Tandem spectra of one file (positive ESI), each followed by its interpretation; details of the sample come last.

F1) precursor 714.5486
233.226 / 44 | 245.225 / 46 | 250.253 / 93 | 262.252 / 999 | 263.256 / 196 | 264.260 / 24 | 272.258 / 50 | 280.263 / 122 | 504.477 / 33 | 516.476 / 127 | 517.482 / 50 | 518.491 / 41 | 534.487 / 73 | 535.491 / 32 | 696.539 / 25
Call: C40H76NO9+; most likely C40H75NO9 as [M+H]+. No structure assigned. Likely class: Sphingolipids. Eluted at 13.4 min.
Fragment ions: 233.226 = C17H29+; 245.225 = C18H29+; 250.253 = C17H32N+; 262.252 = C18H32N+; 272.258 = C16H34NO2+; 280.263 = C18H34NO+; 516.476 = C34H62NO2+ (C6H14O7 lost); 518.491 = C34H64NO2+ (C6H12O7 lost); 534.487 = C34H64NO3+ (C6H12O6 lost)

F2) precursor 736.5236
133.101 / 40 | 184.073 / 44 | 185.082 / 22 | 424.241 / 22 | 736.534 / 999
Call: Probably PC O-34:6, C42H74NO7P, as [M+H]+. Eluted at 13.4 min.
Fragment ions: 133.101 = C10H13+; 184.073 = C5H15NO4P+; 185.082 = C12H11NO+•; 736.534 = C42H75NO7P+ precursor

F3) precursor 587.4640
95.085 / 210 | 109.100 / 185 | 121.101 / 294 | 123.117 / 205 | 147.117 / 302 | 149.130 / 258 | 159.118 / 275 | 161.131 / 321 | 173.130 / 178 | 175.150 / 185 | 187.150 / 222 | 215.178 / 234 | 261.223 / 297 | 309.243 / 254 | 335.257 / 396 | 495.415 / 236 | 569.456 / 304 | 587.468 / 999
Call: C37H63O5+; most likely C37H62O5 as [M+H]+. No structure assigned. Eluted at 14.1 min.

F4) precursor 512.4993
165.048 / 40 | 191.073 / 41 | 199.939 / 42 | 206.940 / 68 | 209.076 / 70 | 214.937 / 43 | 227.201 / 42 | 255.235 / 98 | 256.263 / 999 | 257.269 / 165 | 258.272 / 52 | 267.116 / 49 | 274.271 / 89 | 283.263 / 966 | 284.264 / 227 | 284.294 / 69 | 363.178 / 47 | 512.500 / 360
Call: Best ion formula, uncertain: C32H66NO3+. A better scan would help confirm this. Eluted at 12.3 min.
Fragment ions: 227.201 = C14H27O2+; 256.263 = C16H34NO+; 283.263 = C18H35O2+; 284.294 = C18H38NO+; 512.500 = C32H66NO3+ precursor

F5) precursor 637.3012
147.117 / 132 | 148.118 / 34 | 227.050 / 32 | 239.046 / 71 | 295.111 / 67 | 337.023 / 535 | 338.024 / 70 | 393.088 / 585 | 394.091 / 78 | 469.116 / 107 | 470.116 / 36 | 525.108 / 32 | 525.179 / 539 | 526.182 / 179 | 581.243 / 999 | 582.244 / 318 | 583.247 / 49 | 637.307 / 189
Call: Best ion formula, uncertain: C33H51O8P2+. Eluted at 11.9 min.
Fragment ions: 147.117 = C11H15+; 239.046 = C11H12O4P+; 295.111 = C22H15O+; 337.023 = C11H15O8P2+; 393.088 = C15H23O8P2+; 469.116 = C21H27O8P2+ (C12H24 lost); 525.179 = C25H35O8P2+ (C8H16 lost); 581.243 = C29H43O8P2+ (C4H8 lost); 637.307 = C33H51O8P2+ precursor
Possible structures for C33H50O8P2 [M+H]+ (probability): 40% CC(C)(C)c1ccc(OP2(=O)OCC3(CO2)COP(=O)(Oc2ccc(C(C)(C)C)cc2C(C)(C)C)OC3)c(C(C)(C)C)c1; 60% something else

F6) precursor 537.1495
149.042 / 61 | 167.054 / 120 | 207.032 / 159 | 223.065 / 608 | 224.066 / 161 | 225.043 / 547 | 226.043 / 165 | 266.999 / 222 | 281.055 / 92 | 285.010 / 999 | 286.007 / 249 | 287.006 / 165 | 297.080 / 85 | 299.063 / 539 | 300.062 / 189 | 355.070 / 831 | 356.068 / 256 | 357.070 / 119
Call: Likely siloxane background ion. Eluted at 12.2 min.

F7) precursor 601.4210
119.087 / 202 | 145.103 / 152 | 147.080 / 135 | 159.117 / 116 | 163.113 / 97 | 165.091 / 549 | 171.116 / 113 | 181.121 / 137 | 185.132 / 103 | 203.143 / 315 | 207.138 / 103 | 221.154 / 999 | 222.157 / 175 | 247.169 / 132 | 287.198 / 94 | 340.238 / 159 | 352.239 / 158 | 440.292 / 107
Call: Best ion formula, uncertain: C40H57O4+. Eluted at 12.9 min.
Fragment ions: 147.080 = C10H11O+; 159.117 = C12H15+; 165.091 = C10H13O2+; 171.116 = C13H15+; 181.121 = C11H17O2+; 185.132 = C14H17+; 203.143 = C14H19O+; 207.138 = C13H19O2+; 221.154 = C14H21O2+; 247.169 = C16H23O2+; 352.239 = C24H32O2+•; 440.292 = C28H40O4+•

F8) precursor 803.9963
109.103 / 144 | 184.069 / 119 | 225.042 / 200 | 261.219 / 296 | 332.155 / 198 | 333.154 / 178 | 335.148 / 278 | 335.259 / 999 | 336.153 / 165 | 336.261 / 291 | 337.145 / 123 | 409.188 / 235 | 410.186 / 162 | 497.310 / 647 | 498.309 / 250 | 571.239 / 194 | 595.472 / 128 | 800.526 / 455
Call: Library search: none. No confident formula. Eluted at 14.3 min.

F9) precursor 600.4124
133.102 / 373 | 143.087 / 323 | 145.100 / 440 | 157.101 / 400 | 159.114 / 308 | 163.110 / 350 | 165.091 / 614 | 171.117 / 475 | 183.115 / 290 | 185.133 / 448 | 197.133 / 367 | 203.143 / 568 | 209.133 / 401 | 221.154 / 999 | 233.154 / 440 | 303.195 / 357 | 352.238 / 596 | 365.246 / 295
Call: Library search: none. No confident formula. Small ions: 171.117 C13H15+, 165.091 C10H13O2+, 157.101 C12H13+, 145.100 C11H13+. Eluted at 11.3 min.

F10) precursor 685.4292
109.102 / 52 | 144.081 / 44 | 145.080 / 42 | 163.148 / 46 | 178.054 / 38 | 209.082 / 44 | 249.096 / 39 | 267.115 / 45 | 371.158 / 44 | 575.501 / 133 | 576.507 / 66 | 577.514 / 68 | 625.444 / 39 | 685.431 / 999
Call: Best ion formula, uncertain: C42H63NaO4P+. Another ion of the same compound would help confirm this. Eluted at 14.3 min.

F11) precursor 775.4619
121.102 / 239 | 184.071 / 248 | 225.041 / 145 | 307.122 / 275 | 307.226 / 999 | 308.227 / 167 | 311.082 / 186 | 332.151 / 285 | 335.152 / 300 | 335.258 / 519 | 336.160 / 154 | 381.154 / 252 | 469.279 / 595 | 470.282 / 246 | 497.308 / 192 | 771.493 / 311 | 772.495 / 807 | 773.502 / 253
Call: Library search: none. No confident formula. Small ions: 121.102 C9H13+. Eluted at 13.5 min.

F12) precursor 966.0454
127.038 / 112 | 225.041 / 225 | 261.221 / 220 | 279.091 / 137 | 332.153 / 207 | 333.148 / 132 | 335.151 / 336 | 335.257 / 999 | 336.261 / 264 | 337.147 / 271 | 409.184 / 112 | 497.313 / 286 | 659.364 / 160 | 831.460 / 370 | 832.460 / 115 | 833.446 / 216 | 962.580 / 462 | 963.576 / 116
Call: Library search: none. No confident formula. Eluted at 12.9 min.

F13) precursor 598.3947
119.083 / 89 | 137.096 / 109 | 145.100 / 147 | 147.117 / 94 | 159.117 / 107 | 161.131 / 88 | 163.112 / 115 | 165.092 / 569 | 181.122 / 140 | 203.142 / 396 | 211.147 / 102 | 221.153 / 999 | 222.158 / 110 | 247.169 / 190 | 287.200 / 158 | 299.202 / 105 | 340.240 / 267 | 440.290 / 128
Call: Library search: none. No confident formula. Small ions: 165.092 C10H13O2+, 163.112 C11H15O+, 159.117 C12H15+, 147.117 C11H15+, 145.100 C11H13+, 137.096 C9H13O+. Eluted at 13.3 min.

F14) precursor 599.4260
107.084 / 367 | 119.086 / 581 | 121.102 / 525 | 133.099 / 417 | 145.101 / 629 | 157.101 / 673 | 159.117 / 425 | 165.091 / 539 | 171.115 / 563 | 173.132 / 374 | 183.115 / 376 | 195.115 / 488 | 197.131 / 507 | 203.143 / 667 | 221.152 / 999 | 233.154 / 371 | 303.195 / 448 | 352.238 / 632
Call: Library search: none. No confident formula. Small ions: 173.132 C13H17+, 165.091 C10H13O2+, 159.117 C12H15+, 157.101 C12H13+, 145.101 C11H13+, 119.086 C9H11+. Eluted at 11.5 min.

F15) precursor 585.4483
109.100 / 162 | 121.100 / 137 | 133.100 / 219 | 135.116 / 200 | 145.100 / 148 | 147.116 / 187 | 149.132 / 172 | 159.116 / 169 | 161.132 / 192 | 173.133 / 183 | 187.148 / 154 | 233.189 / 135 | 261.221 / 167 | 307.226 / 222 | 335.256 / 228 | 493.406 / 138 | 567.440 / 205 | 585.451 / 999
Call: The ion is C37H61O5+. Likely class: Glycerolipids. Eluted at 13.4 min.
Fragment ions: 109.100 = C8H13+; 121.100 = C9H13+; 133.100 = C10H13+; 135.116 = C10H15+; 145.100 = C11H13+; 147.116 = C11H15+; 149.132 = C11H17+; 159.116 = C12H15+; 161.132 = C12H17+; 173.133 = C13H17+; 187.148 = C14H19+; 233.189 = C16H25O+; 261.221 = C18H29O+; 307.226 = C19H31O3+; 567.440 = C37H59O4+ (H2O lost); 585.451 = C37H61O5+ precursor

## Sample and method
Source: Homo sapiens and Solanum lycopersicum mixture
Mass spectrometer: maXis
Sample metadata: serum percent: 75; extract: 70/30 methanol/water, SPE Oasis HLB; material: mixture of human serum (NIST SRM 1950), human fecal extracts and tomato seedling extract
Study: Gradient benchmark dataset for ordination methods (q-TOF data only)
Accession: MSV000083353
